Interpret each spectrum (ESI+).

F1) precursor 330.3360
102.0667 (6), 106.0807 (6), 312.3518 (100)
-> Tentative composition C20H44NO2+. Some main peaks are unassigned, so the spectrum may be mixed. Elutes at 7.1 min. Collision energy 35.

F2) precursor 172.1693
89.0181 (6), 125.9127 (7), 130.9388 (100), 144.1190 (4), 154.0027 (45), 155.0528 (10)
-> Tentative composition C10H22NO+. Some main peaks are unassigned, so the spectrum may be mixed. Elutes at 7.4 min. Collision energy 35.

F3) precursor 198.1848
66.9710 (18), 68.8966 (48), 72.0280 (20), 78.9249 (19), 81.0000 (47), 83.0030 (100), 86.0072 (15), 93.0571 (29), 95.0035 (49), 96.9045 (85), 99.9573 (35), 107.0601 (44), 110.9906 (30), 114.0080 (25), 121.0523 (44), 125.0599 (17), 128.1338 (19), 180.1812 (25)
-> Tentative composition C12H24NO+. Some main peaks are unassigned, so the spectrum may be mixed. Elutes at 7.1 min. Collision energy 35.

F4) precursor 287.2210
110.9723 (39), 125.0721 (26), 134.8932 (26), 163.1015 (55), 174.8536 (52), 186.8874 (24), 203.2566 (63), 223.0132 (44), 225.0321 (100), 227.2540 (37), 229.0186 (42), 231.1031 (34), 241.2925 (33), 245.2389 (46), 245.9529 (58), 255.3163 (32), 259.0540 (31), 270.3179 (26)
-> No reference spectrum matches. Formula: undetermined. Elutes at 7.4 min. Collision energy 35.

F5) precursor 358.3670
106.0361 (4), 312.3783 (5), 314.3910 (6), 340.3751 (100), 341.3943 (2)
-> Tentative composition C22H48NO2+. A better scan would help confirm this. Some main peaks are unassigned, so the spectrum may be mixed. Elutes at 6.9 min. Collision energy 35.

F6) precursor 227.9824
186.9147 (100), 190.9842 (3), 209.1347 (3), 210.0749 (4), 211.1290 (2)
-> Likely inorganic or metal-containing ion. A better scan would help confirm this. Elutes at 7.0 min. Collision energy 35.

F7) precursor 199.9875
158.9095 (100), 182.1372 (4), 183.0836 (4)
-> Likely inorganic or metal-containing ion. A better scan would help confirm this. Elutes at 7.3 min. Collision energy 35.

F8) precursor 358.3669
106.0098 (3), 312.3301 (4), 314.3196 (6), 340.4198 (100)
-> Tentative composition C22H48NO2+. A better scan would help confirm this. Some main peaks are unassigned, so the spectrum may be mixed. Elutes at 7.3 min. Collision energy 35.

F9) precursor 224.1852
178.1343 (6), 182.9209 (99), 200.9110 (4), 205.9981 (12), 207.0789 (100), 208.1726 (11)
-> Tentative composition C10H26NO4+. This ion alone may not settle the call. Some main peaks are unassigned, so the spectrum may be mixed. The spectrum may be mixed. Elutes at 6.8 min. Collision energy 35.

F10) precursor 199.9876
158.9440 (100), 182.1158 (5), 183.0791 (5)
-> Likely inorganic or metal-containing ion. A better scan would help confirm this. The spectrum may be mixed. Elutes at 6.9 min. Collision energy 35.

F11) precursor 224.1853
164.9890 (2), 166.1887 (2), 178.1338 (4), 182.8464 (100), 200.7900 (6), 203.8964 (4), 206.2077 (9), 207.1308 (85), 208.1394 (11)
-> Tentative composition C10H26NO4+. This ion alone may not settle the call. Some main peaks are unassigned, so the spectrum may be mixed. The spectrum may be mixed. Elutes at 6.8 min. Collision energy 35.

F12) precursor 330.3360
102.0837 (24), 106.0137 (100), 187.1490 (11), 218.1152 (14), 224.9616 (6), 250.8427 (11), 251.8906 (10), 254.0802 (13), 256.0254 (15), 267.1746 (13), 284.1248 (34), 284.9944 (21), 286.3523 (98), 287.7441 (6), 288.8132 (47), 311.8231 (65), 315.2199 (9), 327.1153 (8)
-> Tentative composition C20H44NO2+. Some main peaks are unassigned, so the spectrum may be mixed. Elutes at 6.7 min. Collision energy 35.

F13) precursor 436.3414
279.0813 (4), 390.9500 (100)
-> Tentative composition C26H46NO4+. Some main peaks are unassigned, so the spectrum may be mixed. Elutes at 7.4 min. Collision energy 35.

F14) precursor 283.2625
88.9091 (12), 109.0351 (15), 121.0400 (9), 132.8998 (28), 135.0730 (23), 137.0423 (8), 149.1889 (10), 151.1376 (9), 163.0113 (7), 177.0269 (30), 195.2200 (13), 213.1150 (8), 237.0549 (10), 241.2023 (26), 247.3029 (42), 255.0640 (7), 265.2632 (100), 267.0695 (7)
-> Composition C18H35O2+; not identified further. A better scan would help confirm this. Some main peaks are unassigned, so the spectrum may be mixed. Elutes at 7.0 min. Collision energy 35.

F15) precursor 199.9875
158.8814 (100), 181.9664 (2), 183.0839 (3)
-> Likely inorganic or metal-containing ion. A better scan would help confirm this. Elutes at 7.3 min. Collision energy 35.

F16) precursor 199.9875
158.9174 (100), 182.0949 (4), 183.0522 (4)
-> Likely inorganic or metal-containing ion. A better scan would help confirm this. Elutes at 6.9 min. Collision energy 35.

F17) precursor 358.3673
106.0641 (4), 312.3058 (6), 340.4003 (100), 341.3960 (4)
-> Tentative composition C22H48NO2+. Some main peaks are unassigned, so the spectrum may be mixed. Elutes at 7.3 min. Collision energy 35.

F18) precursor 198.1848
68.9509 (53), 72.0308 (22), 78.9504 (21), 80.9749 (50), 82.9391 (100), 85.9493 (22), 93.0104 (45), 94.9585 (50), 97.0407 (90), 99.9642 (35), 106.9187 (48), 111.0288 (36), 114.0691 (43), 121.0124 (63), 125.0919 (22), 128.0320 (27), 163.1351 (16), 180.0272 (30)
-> Tentative composition C12H24NO+. Some main peaks are unassigned, so the spectrum may be mixed. Elutes at 7.0 min. Collision energy 35.

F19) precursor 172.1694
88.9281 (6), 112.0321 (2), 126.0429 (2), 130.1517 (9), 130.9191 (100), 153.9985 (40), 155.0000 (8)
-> Tentative composition C10H22NO+. A better scan would help confirm this. Some main peaks are unassigned, so the spectrum may be mixed. The spectrum may be mixed. Elutes at 6.9 min. Collision energy 35.

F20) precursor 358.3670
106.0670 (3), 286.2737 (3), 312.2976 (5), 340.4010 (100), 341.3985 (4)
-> Tentative composition C22H48NO2+. A better scan would help confirm this. Some main peaks are unassigned, so the spectrum may be mixed. Elutes at 6.9 min. Collision energy 35.

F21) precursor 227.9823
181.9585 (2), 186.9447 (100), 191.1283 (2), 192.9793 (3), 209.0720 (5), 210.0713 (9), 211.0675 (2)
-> Likely inorganic or metal-containing ion. A better scan would help confirm this. Elutes at 7.0 min. Collision energy 35.

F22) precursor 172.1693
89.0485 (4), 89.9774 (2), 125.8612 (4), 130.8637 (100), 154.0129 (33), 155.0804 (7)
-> Tentative composition C10H22NO+. Some main peaks are unassigned, so the spectrum may be mixed. The spectrum may be mixed. Elutes at 6.9 min. Collision energy 35.

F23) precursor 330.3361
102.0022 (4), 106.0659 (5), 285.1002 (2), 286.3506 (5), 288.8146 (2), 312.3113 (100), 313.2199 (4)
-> Tentative composition C20H44NO2+. A better scan would help confirm this. Some main peaks are unassigned, so the spectrum may be mixed. Elutes at 7.1 min. Collision energy 35.

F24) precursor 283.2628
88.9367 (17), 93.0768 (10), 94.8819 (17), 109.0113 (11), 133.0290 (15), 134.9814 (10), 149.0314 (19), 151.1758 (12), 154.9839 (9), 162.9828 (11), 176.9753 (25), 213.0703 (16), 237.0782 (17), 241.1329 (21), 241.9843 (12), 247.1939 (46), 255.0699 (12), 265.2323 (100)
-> Tentative composition C18H35O2+. Some main peaks are unassigned, so the spectrum may be mixed. Elutes at 7.1 min. Collision energy 35.

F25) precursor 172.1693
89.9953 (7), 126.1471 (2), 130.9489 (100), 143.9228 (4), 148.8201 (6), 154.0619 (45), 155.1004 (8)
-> Tentative composition C10H22NO+. Some main peaks are unassigned, so the spectrum may be mixed. Elutes at 7.3 min. Collision energy 35.

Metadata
Listed for the study as a whole: Petroselinum crispum, blank sample
Acquired on: LTQ-FT (Thermo Fisher Scientific)
Run details: treatment: greenhouse grown, 15N labeled; tissue: shoot; organism: Petroselinum crispum; cultivar: Paramount
Data set: LC-MS analysis of parsley
